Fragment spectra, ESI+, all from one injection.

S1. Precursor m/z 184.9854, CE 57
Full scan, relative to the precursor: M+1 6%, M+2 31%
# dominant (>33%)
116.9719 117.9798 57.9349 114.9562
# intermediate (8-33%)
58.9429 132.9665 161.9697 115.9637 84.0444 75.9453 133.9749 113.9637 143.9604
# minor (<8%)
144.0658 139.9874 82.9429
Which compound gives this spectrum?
Likely inorganic or metal-containing ion. Confidence 0.80. Retention 6.0 min.

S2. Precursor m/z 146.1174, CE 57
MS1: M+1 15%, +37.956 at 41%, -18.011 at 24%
# dominant (>33%)
86.0963 [C5H12N+ (C2H4O2 lost)]
# intermediate (8-33%)
146.1174 [C7H16NO2+ (precursor)] 101.5512
Which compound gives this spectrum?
The ion is C7H16NO2+. Likely class: Carboxylic acids and derivatives. This scan alone may not settle the call. Confidence 0.98. Retention 6.7 min.

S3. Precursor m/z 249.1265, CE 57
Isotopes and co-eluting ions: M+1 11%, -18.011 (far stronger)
# dominant (>33%)
104.0528 [C4H10NS+ (C6H11NO3 lost)] 61.0109 [C2H5S+ (C8H16N2O3 lost)] 56.0496 [C3H6N+ (C7H15NO3S lost)]
# intermediate (8-33%)
249.1269 [C10H21N2O3S+ (precursor)] 201.1223 161.0956 72.0809 [C4H10N+ (C6H11NO3S lost)] 200.0009 121.8826 180.0024
What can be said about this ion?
[M+H]+ of C10H20N2O3S; a weak lead is met-val, CSCCC(N)C(=O)NC(C(=O)O)C(C)C or something close to it. Likely class: Carboxylic acids and derivatives. Confidence 0.60. Retention 6.8 min.
Candidates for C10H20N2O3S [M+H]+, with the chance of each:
- 0.60 met-val, CSCCC(N)C(=O)NC(C(=O)O)C(C)C
- 0.40 none of these

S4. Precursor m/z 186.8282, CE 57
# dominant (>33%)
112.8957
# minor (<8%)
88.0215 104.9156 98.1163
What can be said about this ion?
Likely inorganic or metal-containing ion. Confidence 0.65. Retention 6.9 min.

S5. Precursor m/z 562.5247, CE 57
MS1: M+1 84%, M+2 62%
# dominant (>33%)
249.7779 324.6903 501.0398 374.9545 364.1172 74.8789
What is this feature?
Likely inorganic or metal-containing ion. Confidence 0.65. Retention 6.9 min.

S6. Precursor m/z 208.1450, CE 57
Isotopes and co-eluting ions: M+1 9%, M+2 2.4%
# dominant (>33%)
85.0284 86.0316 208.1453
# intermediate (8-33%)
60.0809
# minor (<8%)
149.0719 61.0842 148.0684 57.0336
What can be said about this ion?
By mass alone: 60.0809 C3H10N+. Formula: undetermined. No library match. Retention 7.0 min.

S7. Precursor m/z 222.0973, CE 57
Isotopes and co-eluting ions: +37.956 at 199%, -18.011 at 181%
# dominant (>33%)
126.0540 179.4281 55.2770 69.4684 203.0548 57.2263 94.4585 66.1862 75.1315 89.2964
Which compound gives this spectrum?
The ion is C8H16NO6+. This scan alone may not settle the call. Much of the strong signal is not assigned to this ion. Retention 7.0 min.

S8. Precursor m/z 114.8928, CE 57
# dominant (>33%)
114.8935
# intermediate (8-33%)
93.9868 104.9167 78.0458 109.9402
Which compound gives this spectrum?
Likely inorganic or metal-containing ion. Confidence 0.65. Retention 7.0 min.

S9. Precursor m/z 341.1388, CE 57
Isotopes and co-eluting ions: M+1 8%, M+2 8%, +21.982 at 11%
# dominant (>33%)
90.0372 [C3H8NS+] 136.0617 [C5H6N5+] 206.0841 [C8H16NO3S+ (C5H5N5 lost)]
# intermediate (8-33%)
341.1404 [C13H21N6O3S+ (precursor)] 62.0061 [CH4NS+] 73.0108 [C3H5S+]
Annotation?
Tentatively S-Adenosyl-3-thiopropylamine, NCCCSCC1OC(n2cnc3c(N)ncnc32)C(O)C1O (C13H20N6O3S, [M+H]+). Likely class: 5'-deoxyribonucleosides. Confidence 0.64. Retention 7.5 min.
Candidates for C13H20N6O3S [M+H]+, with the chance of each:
- 0.64 S-Adenosyl-3-thiopropylamine, NCCCSCC1OC(n2cnc3c(N)ncnc32)C(O)C1O
- 0.36 none of these

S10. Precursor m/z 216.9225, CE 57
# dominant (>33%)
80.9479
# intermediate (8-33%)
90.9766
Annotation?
Likely salt cluster ion: C2H2O4ClNa4+. Confidence 0.97. Retention 7.5 min.

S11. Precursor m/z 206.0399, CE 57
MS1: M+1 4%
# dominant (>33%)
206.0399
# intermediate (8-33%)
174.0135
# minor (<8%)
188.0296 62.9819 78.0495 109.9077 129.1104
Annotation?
Mass differences fit H2O to 188.0296, CH4O to 174.0135. Candidate ion formulas, none certain: C7H13NO2PS+ (score 0.18, explains 51%). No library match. Retention 7.6 min.

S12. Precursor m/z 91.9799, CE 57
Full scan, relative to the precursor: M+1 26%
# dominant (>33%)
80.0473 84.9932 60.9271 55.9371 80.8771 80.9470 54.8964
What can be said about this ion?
Likely inorganic or metal-containing ion. Confidence 0.65. Retention 7.6 min.

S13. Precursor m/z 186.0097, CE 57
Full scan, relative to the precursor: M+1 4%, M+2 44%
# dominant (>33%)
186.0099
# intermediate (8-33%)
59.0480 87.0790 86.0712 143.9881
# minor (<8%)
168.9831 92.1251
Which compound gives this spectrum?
Mass differences fit NH3 to 168.9831. Candidate ion formulas, none certain: C3H9ClN3O2S+ (score 0.66, explains 91%). If right, neutral C3H8ClN3O2S, [M+H]+. Assuming C3H9ClN3O2S+: fragments: 168.9831 C3H6ClN2O2S+, 143.9881 C2H7ClNO2S+, 86.0712 C3H8N3+. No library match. Retention 8.2 min.

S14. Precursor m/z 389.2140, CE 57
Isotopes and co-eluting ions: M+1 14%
# dominant (>33%)
389.2140 [C15H29N6O6+ (precursor)] 70.0651 [C4H8N+]
# intermediate (8-33%)
74.0600 [C3H8NO+] 56.0497 [C3H6N+]
# minor (<8%)
175.1188 [C6H15N4O2+] 60.0556 116.0704 [C5H10NO2+] 158.0924 [C6H12N3O2+] 72.0805 [C4H10N+] 259.1405 [C10H19N4O4+ (C5H10N2O2 lost)] 51.0608
Identity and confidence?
Tentative composition C15H29N6O6+. Confidence 0.50. Retention 8.3 min.
Candidates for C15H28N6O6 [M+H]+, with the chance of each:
- 0.16 aspartylvalylarginine, CC(C)C(NC(=O)C(N)CC(=O)O)C(=O)NC(CCCN=C(N)N)C(=O)O
- 0.84 none of these

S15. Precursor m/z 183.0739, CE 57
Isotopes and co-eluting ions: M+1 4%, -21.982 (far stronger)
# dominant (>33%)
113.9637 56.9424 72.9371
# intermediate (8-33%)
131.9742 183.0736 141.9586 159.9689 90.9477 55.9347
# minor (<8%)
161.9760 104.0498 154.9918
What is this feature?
The ion is C6H12N2NaO3+. This ion alone may not settle the call. Much of the strong signal is not assigned to this ion. Retention 8.3 min.

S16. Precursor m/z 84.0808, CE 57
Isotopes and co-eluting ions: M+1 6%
# dominant (>33%)
84.0808 [C5H10N+ (precursor)]
# intermediate (8-33%)
56.0497 [C3H6N+ (C2H4 lost)]
# minor (<8%)
82.3345 61.1030
Which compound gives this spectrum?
The ion is C5H10N+. This scan alone may not settle the call. Confidence 0.98. Retention 8.4 min.
Candidates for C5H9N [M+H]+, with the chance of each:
- 0.14 Pentanenitrile, CCCCC#N
- 0.06 2-Methylbutyronitrile, CCC(C)C#N
- 0.80 none of these

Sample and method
Organism: Homo sapiens
Mass spectrometer: Thermo Q Exactive HF hybrid Orbitrap
Treatment: mock infection (DMEM only)
Strain: A549
Material: A549 cells
Time: 4 days
This injection: genotype: Human
Project: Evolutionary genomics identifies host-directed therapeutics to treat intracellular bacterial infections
